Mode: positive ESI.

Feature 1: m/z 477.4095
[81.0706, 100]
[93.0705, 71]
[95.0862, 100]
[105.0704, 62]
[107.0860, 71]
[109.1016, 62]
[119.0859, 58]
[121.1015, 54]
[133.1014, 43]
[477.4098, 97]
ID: Fragments with one fitting formula: 133.1014 C10H13+, 121.1015 C9H13+, 119.0859 C9H11+, 109.1016 C8H13+, 107.0860 C8H11+, 105.0704 C8H9+, 95.0862 C7H11+, 93.0705 C7H9+. Collision energy 27.5.

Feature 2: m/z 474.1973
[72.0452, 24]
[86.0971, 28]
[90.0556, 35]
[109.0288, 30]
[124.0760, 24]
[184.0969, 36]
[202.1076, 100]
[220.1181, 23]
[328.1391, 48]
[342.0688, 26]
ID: Ion C21H32NO11+, likely [M+H]+ of C21H31NO11; structure open. Collision energy 27.5.
Peak formulas, by exact mass: 72.0452 C3H6NO+; 86.0971 C5H12N+; 90.0556 C3H8NO2+; 109.0288 C6H5O2+; 124.0760 C7H10NO+; 184.0969 C9H14NO3+; 202.1076 C9H16NO4+; 220.1181 C9H18NO5+; 328.1391 C15H22NO7+

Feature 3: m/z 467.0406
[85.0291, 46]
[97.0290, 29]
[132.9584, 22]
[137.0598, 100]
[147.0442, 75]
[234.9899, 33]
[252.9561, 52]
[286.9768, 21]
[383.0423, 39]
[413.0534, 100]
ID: Neutral losses: C6H12O6 to 286.9768. Fragments with one fitting formula: 97.0290 C5H5O2+, 85.0291 C4H5O2+. Collision energy 27.5.

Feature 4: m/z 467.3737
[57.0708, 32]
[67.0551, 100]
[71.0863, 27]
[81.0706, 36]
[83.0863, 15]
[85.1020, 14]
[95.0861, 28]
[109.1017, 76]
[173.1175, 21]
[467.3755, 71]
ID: Tentative composition C28H51O5+. Collision energy 27.5.
Peak formulas, by exact mass: 57.0708 C4H9+; 67.0551 C5H7+; 71.0863 C5H11+; 81.0706 C6H9+; 83.0863 C6H11+; 85.1020 C6H13+; 95.0861 C7H11+; 109.1017 C8H13+; 173.1175 C9H17O3+; 467.3755 C28H51O5+ precursor

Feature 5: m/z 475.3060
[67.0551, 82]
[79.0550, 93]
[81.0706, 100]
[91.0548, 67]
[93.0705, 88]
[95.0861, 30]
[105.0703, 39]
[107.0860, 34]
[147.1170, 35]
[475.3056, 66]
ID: Tentative composition C28H43O6+. Collision energy 27.5.
Peak formulas, by exact mass: 67.0551 C5H7+; 79.0550 C6H7+; 81.0706 C6H9+; 91.0548 C7H7+; 93.0705 C7H9+; 95.0861 C7H11+; 105.0703 C8H9+; 107.0860 C8H11+; 147.1170 C11H15+; 475.3056 C28H43O6+ precursor

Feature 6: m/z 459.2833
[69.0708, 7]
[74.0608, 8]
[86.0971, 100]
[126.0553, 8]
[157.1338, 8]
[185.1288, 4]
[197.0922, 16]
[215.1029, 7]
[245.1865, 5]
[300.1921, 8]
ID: Ion C21H39N4O7+, likely [M+H]+ of C21H38N4O7; structure open. Likely class: Carboxylic acids and derivatives. Collision energy 27.5.
Peak formulas, by exact mass: 69.0708 C5H9+; 74.0608 C3H8NO+; 86.0971 C5H12N+; 126.0553 C6H8NO2+; 157.1338 C8H17N2O+; 197.0922 C9H13N2O3+; 215.1029 C9H15N2O4+; 245.1865 C12H25N2O3+; 300.1921 C14H26N3O4+

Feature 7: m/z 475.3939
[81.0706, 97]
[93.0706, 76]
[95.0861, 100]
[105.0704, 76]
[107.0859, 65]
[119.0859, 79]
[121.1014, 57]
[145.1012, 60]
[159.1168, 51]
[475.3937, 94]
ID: Fragments with one fitting formula: 159.1168 C12H15+, 145.1012 C11H13+, 121.1014 C9H13+, 119.0859 C9H11+, 107.0859 C8H11+, 105.0704 C8H9+, 95.0861 C7H11+, 93.0706 C7H9+, 81.0706 C6H9+. Collision energy 27.5.

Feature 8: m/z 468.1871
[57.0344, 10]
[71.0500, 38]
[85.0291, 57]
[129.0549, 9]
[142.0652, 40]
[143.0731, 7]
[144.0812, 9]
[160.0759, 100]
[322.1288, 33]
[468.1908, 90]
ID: Neutral losses: C6H10O4 to 322.1288. Tentative formulas, best first: C22H30NO10+, score 0.67. Assuming C22H30NO10+: main product ions: 322.1288 C16H20NO6+, 160.0759 C10H10NO+, 129.0549 C6H9O3+, 85.0291 C4H5O2+, 71.0500 C4H7O+, 57.0344 C3H5O+. Collision energy 27.5.

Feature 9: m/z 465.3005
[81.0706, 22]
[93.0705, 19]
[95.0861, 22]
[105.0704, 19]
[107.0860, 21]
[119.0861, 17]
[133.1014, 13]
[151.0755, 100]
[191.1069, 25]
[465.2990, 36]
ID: Tentative composition C30H41O4+. Collision energy 27.5.
Peak formulas, by exact mass: 81.0706 C6H9+; 93.0705 C7H9+; 95.0861 C7H11+; 105.0704 C8H9+; 107.0860 C8H11+; 119.0861 C9H11+; 133.1014 C10H13+; 151.0755 C9H11O2+; 191.1069 C12H15O2+; 465.2990 C30H41O4+ precursor

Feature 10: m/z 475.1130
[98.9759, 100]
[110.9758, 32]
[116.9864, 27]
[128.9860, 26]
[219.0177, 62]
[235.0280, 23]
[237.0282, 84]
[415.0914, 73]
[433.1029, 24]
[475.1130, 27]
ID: Reads as calcium adduct ion (CaC18H27O12+). Collision energy 27.5.

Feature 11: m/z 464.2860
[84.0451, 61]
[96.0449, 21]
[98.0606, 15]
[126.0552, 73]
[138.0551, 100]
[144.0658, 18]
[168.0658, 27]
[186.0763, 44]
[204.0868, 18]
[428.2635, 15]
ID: Fragments with one fitting formula: 168.0658 C8H10NO3+, 144.0658 C6H10NO3+, 138.0551 C7H8NO2+, 126.0552 C6H8NO2+, 98.0606 C5H8NO+, 96.0449 C5H6NO+, 84.0451 C4H6NO+. Collision energy 27.5.

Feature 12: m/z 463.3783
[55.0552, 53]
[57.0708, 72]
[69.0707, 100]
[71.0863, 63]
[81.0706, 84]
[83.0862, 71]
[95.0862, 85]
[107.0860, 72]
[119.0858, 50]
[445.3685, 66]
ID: Ion C29H51O4+, likely [M+H]+ of C29H50O4; structure open. Collision energy 27.5.
Peak formulas, by exact mass: 55.0552 C4H7+; 57.0708 C4H9+; 69.0707 C5H9+; 71.0863 C5H11+; 81.0706 C6H9+; 83.0862 C6H11+; 95.0862 C7H11+; 107.0860 C8H11+; 119.0858 C9H11+; 445.3685 C29H49O3+ (H2O lost)

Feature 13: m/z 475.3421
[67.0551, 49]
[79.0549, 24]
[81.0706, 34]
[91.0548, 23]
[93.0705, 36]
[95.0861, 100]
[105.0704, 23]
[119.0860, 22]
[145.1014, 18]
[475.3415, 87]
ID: Tentative composition C29H47O5+. Collision energy 27.5.
Peak formulas, by exact mass: 67.0551 C5H7+; 79.0549 C6H7+; 81.0706 C6H9+; 91.0548 C7H7+; 93.0705 C7H9+; 95.0861 C7H11+; 105.0704 C8H9+; 119.0860 C9H11+; 145.1014 C11H13+; 475.3415 C29H47O5+ precursor

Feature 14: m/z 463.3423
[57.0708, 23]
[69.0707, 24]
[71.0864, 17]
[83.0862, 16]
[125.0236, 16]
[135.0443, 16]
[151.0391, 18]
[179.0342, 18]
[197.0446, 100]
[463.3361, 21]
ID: Tentative composition C28H47O5+. Collision energy 27.5.
Peak formulas, by exact mass: 57.0708 C4H9+; 69.0707 C5H9+; 71.0864 C5H11+; 83.0862 C6H11+; 125.0236 C6H5O3+; 135.0443 C8H7O2+; 151.0391 C8H7O3+; 179.0342 C9H7O4+; 197.0446 C9H9O5+

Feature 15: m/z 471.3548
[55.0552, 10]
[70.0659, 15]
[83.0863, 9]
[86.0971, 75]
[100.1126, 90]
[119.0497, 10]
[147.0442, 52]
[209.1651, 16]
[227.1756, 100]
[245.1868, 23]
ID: Tentative composition C24H47N4O5+. Collision energy 27.5.
Peak formulas, by exact mass: 55.0552 C4H7+; 70.0659 C4H8N+; 83.0863 C6H11+; 86.0971 C5H12N+; 100.1126 C6H14N+; 119.0497 C8H7O+; 147.0442 C9H7O2+; 209.1651 C12H21N2O+; 227.1756 C12H23N2O2+; 245.1868 C12H25N2O3+

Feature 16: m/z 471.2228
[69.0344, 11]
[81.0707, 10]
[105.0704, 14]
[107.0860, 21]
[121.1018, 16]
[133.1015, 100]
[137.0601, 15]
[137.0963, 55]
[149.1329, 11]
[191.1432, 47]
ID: Ion C23H35O10+, likely [M+H]+ of C23H34O10; structure open. Collision energy 27.5.
Peak formulas, by exact mass: 69.0344 C4H5O+; 81.0707 C6H9+; 105.0704 C8H9+; 107.0860 C8H11+; 121.1018 C9H13+; 133.1015 C10H13+; 137.0601 C8H9O2+; 137.0963 C9H13O+; 149.1329 C11H17+; 191.1432 C13H19O+

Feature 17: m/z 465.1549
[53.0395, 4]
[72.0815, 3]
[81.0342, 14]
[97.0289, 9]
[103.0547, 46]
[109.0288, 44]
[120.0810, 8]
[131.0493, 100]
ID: Tentative composition C26H25O8+. Collision energy 27.5.
Peak formulas, by exact mass: 53.0395 C4H5+; 81.0342 C5H5O+; 97.0289 C5H5O2+; 103.0547 C8H7+; 109.0288 C6H5O2+; 131.0493 C9H7O+

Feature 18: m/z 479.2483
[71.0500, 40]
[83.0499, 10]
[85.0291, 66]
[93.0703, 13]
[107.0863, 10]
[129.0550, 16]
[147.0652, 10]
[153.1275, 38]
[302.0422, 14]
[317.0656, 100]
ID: Ion formula C22H39O11+; adduct and structure open. Collision energy 27.5.
Peak formulas, by exact mass: 71.0500 C4H7O+; 83.0499 C5H7O+; 85.0291 C4H5O2+; 93.0703 C7H9+; 107.0863 C8H11+; 129.0550 C6H9O3+; 147.0652 C6H11O4+; 153.1275 C10H17O+

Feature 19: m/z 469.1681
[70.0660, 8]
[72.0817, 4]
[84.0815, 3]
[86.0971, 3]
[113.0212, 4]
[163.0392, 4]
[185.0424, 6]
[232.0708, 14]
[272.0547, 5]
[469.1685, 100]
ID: Fragments with one fitting formula: 86.0971 C5H12N+, 84.0815 C5H10N+. Collision energy 27.5.

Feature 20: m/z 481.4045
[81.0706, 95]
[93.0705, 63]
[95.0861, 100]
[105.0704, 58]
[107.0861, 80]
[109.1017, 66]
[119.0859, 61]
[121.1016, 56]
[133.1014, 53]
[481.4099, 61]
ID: Fragments with one fitting formula: 133.1014 C10H13+, 121.1016 C9H13+, 119.0859 C9H11+, 109.1017 C8H13+, 107.0861 C8H11+, 105.0704 C8H9+, 95.0861 C7H11+, 93.0705 C7H9+. Collision energy 27.5.

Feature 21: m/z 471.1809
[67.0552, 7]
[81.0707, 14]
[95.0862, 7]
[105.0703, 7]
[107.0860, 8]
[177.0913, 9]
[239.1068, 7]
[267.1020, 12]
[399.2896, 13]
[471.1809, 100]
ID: Fragments with one fitting formula: 107.0860 C8H11+, 105.0703 C8H9+, 95.0862 C7H11+. Collision energy 27.5.

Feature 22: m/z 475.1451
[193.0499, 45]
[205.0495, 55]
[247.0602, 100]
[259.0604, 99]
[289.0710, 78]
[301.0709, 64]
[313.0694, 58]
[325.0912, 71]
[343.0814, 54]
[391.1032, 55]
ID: [M+H]+ of C20H26O13; a weak lead is CC(=O)c1c(O)c(C2OC(CO)C(O)C(O)C2O)c(O)c2c1OC1(C2)OC(CO)C(O)C1O or something close to it. Collision energy 27.5.
Candidates, with the chance of each: CC(=O)c1c(O)c(C2OC(CO)C(O)C(O)C2O)c(O)c2c1OC1(C2)OC(CO)C(O)C1O as [M+H]+: 29%; CC(=O)c1c(O)c(C2OC(CO)C(O)C(O)C2O)c(O)c(C2OC(CO)C(O)C(O)C2O)c1O as [M+H-H2O]+: 17%; other: 54%
Peak formulas, by exact mass: 193.0499 C10H9O4+; 205.0495 C11H9O4+; 247.0602 C13H11O5+; 259.0604 C14H11O5+; 343.0814 C18H15O7+; 391.1032 C19H19O9+ (CH8O4 lost)

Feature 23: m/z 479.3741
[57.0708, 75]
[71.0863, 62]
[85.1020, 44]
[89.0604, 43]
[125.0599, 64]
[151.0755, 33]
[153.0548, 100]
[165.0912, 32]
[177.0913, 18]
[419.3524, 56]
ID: Tentative composition C29H51O5+. Collision energy 27.5.
Peak formulas, by exact mass: 57.0708 C4H9+; 71.0863 C5H11+; 85.1020 C6H13+; 125.0599 C7H9O2+; 151.0755 C9H11O2+; 153.0548 C8H9O3+; 165.0912 C10H13O2+; 177.0913 C11H13O2+; 419.3524 C27H47O3+ (C2H4O2 lost)

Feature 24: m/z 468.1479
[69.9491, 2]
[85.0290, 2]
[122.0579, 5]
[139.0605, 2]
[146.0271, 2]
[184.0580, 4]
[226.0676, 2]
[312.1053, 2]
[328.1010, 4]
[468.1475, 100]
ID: Fragments with one fitting formula: 85.0290 C4H5O2+. Collision energy 27.5.

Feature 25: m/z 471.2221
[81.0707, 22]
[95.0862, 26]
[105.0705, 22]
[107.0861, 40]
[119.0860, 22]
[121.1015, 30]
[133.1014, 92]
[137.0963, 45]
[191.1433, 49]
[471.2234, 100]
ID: Ion C23H35O10+, likely [M+H]+ of C23H34O10; structure open. Collision energy 27.5.
Peak formulas, by exact mass: 81.0707 C6H9+; 95.0862 C7H11+; 105.0705 C8H9+; 107.0861 C8H11+; 119.0860 C9H11+; 121.1015 C9H13+; 133.1014 C10H13+; 137.0963 C9H13O+; 191.1433 C13H19O+; 471.2234 C23H35O10+ precursor

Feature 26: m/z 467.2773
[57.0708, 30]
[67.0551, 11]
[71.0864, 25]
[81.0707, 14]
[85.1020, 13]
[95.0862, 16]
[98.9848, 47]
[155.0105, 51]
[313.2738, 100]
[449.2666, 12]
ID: Tentative composition C22H44O8P+. Likely class: Glycerophospholipids. Collision energy 27.5.
Peak formulas, by exact mass: 57.0708 C4H9+; 67.0551 C5H7+; 71.0864 C5H11+; 81.0707 C6H9+; 85.1020 C6H13+; 95.0862 C7H11+; 98.9848 H4O4P+; 155.0105 C3H8O5P+; 313.2738 C19H37O3+; 449.2666 C22H42O7P+ (H2O lost)

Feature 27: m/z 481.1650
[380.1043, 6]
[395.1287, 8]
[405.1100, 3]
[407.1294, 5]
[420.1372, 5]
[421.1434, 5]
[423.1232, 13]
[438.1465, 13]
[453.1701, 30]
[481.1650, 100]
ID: Neutral losses: CO to 453.1701. Collision energy 27.5.

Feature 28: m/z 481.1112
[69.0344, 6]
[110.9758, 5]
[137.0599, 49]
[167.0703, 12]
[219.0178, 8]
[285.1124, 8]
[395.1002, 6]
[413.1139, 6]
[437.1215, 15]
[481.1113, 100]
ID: Neutral losses: CO2 to 437.1215. Collision energy 27.5.

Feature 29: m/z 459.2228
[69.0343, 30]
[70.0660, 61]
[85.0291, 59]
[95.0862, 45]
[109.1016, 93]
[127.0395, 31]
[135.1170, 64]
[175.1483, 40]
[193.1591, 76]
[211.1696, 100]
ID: Neutral losses: C12H20O10 to 135.1170. Fragments with one fitting formula: 135.1170 C10H15+, 127.0395 C6H7O3+, 109.1016 C8H13+, 95.0862 C7H11+, 85.0291 C4H5O2+. Collision energy 27.5.

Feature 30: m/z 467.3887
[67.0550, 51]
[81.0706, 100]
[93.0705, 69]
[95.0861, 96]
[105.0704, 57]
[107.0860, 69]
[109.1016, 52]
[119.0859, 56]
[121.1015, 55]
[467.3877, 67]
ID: Ion C32H51O2+, likely [M+H]+ of C32H50O2; structure open. Likely class: Prenol lipids. Collision energy 27.5.
Peak formulas, by exact mass: 67.0550 C5H7+; 81.0706 C6H9+; 93.0705 C7H9+; 95.0861 C7H11+; 105.0704 C8H9+; 107.0860 C8H11+; 109.1016 C8H13+; 119.0859 C9H11+; 121.1015 C9H13+; 467.3877 C32H51O2+ precursor

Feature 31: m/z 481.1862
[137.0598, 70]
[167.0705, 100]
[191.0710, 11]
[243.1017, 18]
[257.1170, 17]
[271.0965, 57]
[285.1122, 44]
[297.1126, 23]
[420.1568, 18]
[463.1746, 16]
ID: Unknown. Collision energy 27.5.

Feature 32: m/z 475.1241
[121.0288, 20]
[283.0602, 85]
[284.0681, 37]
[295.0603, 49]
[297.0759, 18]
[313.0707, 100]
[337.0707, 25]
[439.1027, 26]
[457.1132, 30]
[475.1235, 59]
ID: [M+H]+ of C23H22O11; a weak lead is CC(=O)OCC1OC(c2c(O)cc(O)c3c(=O)cc(-c4ccc(O)cc4)oc23)C(O)C(O)C1O or something close to it. Collision energy 27.5.
Candidates for C23H22O11 [M+H]+, with the chance of each: CC(=O)OCC1OC(c2c(O)cc(O)c3c(=O)cc(-c4ccc(O)cc4)oc23)C(O)C(O)C1O: 14%; other: 86%
Peak formulas, by exact mass: 121.0288 C7H5O2+; 283.0602 C16H11O5+; 284.0681 C16H12O5+•; 295.0603 C17H11O5+; 297.0759 C17H13O5+; 313.0707 C17H13O6+; 337.0707 C19H13O6+; 439.1027 C23H19O9+ (2 H2O lost); 457.1132 C23H21O10+ (H2O lost); 475.1235 C23H23O11+ precursor

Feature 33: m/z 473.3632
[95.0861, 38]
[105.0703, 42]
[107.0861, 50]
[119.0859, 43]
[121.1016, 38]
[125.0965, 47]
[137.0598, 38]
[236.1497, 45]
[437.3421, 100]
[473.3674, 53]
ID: Neutral losses: 2 H2O to 437.3421. Fragments with one fitting formula: 125.0965 C8H13O+, 121.1016 C9H13+, 119.0859 C9H11+, 107.0861 C8H11+, 105.0703 C8H9+, 95.0861 C7H11+. Collision energy 27.5.

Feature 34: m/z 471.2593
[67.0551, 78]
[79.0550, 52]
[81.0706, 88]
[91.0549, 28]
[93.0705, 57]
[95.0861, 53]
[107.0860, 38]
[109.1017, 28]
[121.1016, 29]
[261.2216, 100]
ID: Ion C24H39O9+, likely [M+H]+ of C24H38O9; structure open. Collision energy 27.5.
Peak formulas, by exact mass: 67.0551 C5H7+; 79.0550 C6H7+; 81.0706 C6H9+; 91.0549 C7H7+; 93.0705 C7H9+; 95.0861 C7H11+; 107.0860 C8H11+; 109.1017 C8H13+; 121.1016 C9H13+; 261.2216 C18H29O+

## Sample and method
Species named by the depositors: Arundina graminifolia
MS platform: Q Exactive
Title: Reference metabolome of Arundina graminifolia, several tissues, redundant spectra removed
